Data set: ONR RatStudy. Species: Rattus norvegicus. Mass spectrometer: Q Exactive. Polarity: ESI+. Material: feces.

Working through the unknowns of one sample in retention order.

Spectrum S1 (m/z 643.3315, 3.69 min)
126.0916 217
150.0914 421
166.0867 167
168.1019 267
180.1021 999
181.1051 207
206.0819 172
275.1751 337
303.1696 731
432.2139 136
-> Ion formula probably C33H47N4O9+. A better scan would help confirm this.
Peak formulas, by exact mass: 432.2139: C22H30N3O6+; 303.1696: C17H23N2O3+; 275.1751: C16H23N2O2+; 206.0819: C11H12NO3+; 180.1021: C10H14NO2+; 168.1019: C9H14NO2+; 166.0867: C9H12NO2+; 150.0914: C9H12NO+; 126.0916: C7H12NO+

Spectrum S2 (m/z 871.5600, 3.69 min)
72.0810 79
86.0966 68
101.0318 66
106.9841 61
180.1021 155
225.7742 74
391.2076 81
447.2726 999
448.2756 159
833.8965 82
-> C48H80NaO12+; most likely C24H40O6 as [2M+Na]+. No structure assigned. This ion alone may not settle the call.

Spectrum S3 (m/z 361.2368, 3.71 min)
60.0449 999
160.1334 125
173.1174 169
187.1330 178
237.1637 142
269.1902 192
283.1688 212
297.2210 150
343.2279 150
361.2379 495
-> Ion formula probably C22H33O4+. A better scan would help confirm this.
Peak formulas, by exact mass: 361.2379: C22H33O4+ precursor; 343.2279: C22H31O3+ (loss of H2O); 297.2210: C21H29O+ (loss of CH2O2 + H2O); 283.1688: C19H23O2+ (loss of C3H10O2); 269.1902: C19H25O+ (loss of C3H8O3); 187.1330: C10H19O3+ (loss of C12H14O); 173.1174: C9H17O3+ (loss of C13H16O)
